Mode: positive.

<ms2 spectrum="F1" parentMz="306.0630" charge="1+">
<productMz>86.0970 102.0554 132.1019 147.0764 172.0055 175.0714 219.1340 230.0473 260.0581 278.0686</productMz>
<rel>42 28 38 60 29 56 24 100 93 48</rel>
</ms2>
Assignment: Neutral losses: CO to 278.0686, CH2O2 to 260.0581. Low-mass fragments fit 132.1019 C6H14NO2+, 102.0554 C4H8NO2+, 86.0970 C5H12N+. Candidate ion formulas, none certain: C14H13ClN3O3+ (58% of fragment height). It comes off at 0.7 min.

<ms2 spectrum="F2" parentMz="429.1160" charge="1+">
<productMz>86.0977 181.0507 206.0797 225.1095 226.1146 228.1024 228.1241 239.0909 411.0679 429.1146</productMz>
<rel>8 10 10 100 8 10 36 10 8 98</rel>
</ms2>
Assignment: The ion is C17H26KO10+. This ion alone may not settle the call. Some main peaks are unassigned, so the spectrum may be mixed. It comes off at 0.9 min.

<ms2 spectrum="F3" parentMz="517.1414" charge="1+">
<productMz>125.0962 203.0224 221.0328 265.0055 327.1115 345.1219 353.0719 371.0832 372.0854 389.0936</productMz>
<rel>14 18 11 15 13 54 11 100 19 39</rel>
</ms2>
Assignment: Neutral losses: C6H10O4 to 371.0832. Low-mass fragments fit 125.0962 C8H13O+. It comes off at 1.0 min.

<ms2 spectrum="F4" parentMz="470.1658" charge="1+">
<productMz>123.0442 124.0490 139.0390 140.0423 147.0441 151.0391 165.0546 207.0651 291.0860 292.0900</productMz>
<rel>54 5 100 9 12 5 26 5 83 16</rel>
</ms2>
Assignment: [M+NH4]+ of C21H24O11; a weak lead is Catechin 7-O-glucopyranoside, OCC1OC(Oc2cc(O)c3c(c2)OC(c2ccc(O)c(O)c2)C(O)C3)C(O)C(O)C1O or something close to it. (p = 0.53). It comes off at 1.5 min.
Annotated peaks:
- 123.0442 = C7H7O2+
- 139.0390 = C7H7O3+
- 147.0441 = C9H7O2+
- 151.0391 = C8H7O3+
- 165.0546 = C9H9O3+
- 207.0651 = C11H11O4+
- 291.0860 = C15H15O6+
Chance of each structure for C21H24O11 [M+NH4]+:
- Catechin 7-O-glucopyranoside, OCC1OC(Oc2cc(O)c3c(c2)OC(c2ccc(O)c(O)c2)C(O)C3)C(O)C(O)C1O 0.38
- Catechin 3-O-glucose, OCC1OC(OC2Cc3c(O)cc(O)cc3OC2c2ccc(O)c(O)c2)C(O)C(O)C1O 0.11
- Catechin-5-O-glucoside, OCC1OC(Oc2cc(O)cc3c2CC(O)C(c2ccc(O)c(O)c2)O3)C(O)C(O)C1O 0.10
- Catechin 3'-glucoside, OCC1OC(Oc2cc(C3Oc4cc(O)cc(O)c4CC3O)ccc2O)C(O)C(O)C1O 0.04
- Catechin 4'-O-glucopyranoside, OCC1OC(Oc2ccc(C3Oc4cc(O)cc(O)c4CC3O)cc2O)C(O)C(O)C1O 0.04
- something else 0.33

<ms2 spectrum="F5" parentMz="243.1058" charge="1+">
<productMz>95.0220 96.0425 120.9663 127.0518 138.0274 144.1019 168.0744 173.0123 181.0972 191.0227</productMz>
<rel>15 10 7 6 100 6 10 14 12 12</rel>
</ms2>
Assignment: Neutral losses: C2H5NO2 to 168.0744. It comes off at 0.6 min.

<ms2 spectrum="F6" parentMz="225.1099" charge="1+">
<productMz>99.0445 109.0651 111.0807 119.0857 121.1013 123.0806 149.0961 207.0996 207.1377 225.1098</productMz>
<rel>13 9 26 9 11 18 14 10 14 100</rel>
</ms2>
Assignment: Ion formula probably C10H18NaO4+. A better scan would help confirm this. (p = 0.72). It comes off at 1.5 min.
Annotated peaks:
- 99.0445 = C5H7O2+
- 109.0651 = C7H9O+
- 111.0807 = C7H11O+
- 119.0857 = C9H11+
- 121.1013 = C9H13+
- 149.0961 = C10H13O+
- 207.0996 = C10H16NaO3+
- 225.1098 = C10H18NaO4+ precursor

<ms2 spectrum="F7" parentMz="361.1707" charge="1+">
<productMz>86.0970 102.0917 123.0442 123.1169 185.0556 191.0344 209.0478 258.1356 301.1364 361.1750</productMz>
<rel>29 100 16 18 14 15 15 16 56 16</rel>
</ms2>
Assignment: Low-mass fragments fit 123.1169 C9H15+, 123.0442 C7H7O2+, 102.0917 C5H12NO+, 86.0970 C5H12N+. It comes off at 0.8 min.

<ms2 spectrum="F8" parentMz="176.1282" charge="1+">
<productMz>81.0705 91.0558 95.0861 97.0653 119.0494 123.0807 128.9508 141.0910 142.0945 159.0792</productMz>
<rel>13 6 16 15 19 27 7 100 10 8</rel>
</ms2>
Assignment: Neutral losses: H2O + NH3 to 141.0910. Candidate ion formulas, none certain: C8H18NO3+ (49% of fragment height). The first would be C8H17NO3 as [M+H]+. Under C8H18NO3+: fragment formulas: 141.0910 C8H13O2+, 97.0653 C6H9O+, 95.0861 C7H11+, 81.0705 C6H9+. It comes off at 1.5 min.

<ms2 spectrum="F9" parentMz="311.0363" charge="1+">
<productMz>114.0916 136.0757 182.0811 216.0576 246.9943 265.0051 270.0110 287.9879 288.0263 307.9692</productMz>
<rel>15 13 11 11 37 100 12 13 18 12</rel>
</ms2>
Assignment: Not annotated. It comes off at 1.2 min.

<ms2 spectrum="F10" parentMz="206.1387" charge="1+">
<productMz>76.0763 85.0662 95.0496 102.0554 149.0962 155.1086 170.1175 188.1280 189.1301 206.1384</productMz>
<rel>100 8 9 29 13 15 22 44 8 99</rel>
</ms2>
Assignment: Likely Dexpanthenol, CC(C)(CO)C(O)C(=O)NCCCO (C9H19NO4, [M+H]+). (p = 0.77). It comes off at 1.0 min.
Annotated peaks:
- 76.0763 = C3H10NO+
- 95.0496 = C6H7O+
- 102.0554 = C4H8NO2+ from *C(=O)NCCCO
- 170.1175 = C9H16NO2+
- 188.1280 = C9H18NO3+
- 206.1384 = C9H20NO4+ precursor
Chance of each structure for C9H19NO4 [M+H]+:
- Dexpanthenol, CC(C)(CO)C(O)C(=O)NCCCO 0.77
- something else 0.23

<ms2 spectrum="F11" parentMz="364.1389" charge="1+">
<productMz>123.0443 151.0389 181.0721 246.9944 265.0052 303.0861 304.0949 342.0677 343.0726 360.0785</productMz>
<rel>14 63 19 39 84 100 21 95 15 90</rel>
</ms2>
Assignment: Ion formula probably C18H22NO7+. Some main peaks are unassigned, so the spectrum may be mixed. It comes off at 1.1 min.

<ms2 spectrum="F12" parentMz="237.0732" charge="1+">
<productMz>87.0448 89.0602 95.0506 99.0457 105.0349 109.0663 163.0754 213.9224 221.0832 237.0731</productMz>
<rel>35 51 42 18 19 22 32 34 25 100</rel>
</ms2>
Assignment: Ion formula probably C10H14NaO5+. It comes off at 1.4 min.

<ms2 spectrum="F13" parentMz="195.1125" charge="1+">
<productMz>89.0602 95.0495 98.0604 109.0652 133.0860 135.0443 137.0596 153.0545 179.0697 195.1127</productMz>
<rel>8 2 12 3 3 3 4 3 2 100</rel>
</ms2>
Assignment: Ion formula probably C10H15N2O2+. The call may need more than this one scan. (p = 0.64). It comes off at 0.9 min.
Annotated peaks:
- 95.0495 = C6H7O+
- 98.0604 = C5H8NO+
- 109.0652 = C7H9O+
- 135.0443 = C8H7O2+
- 137.0596 = C8H9O2+
- 195.1127 = C10H15N2O2+ precursor

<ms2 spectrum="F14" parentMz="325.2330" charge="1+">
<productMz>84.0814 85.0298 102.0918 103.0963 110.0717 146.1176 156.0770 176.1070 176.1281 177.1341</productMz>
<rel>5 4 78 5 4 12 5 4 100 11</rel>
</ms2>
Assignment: Low-mass fragments fit 146.1176 C7H16NO2+, 102.0918 C5H12NO+, 84.0814 C5H10N+. Candidate ion formulas, none certain: C14H33N2O6+ (51% of fragment height). It comes off at 0.6 min.

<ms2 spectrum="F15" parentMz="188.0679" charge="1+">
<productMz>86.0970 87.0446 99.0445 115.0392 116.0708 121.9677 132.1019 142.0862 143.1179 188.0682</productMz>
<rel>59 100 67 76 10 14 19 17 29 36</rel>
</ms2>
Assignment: Likely Phenylalanine, NC(Cc1ccccc1)C(=O)O (C9H11NO2, [M+Na]+). This ion alone may not settle the call. (p = 0.72). It comes off at 0.6 min.
Annotated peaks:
- 87.0446 = C4H7O2+
- 99.0445 = C5H7O2+
- 115.0392 = C6H6NNa+•
- 116.0708 = C5H10NO2+
- 188.0682 = C9H11NNaO2+ precursor

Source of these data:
Organism or sample type: Homo sapiens
MS platform: Q Exactive
Preparation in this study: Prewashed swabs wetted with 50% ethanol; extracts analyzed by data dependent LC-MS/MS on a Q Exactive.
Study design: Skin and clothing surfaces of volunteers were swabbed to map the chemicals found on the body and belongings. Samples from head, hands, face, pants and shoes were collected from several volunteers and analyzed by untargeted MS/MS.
Material: skin and surface swab
Extract: 50% ethanol swab
Project: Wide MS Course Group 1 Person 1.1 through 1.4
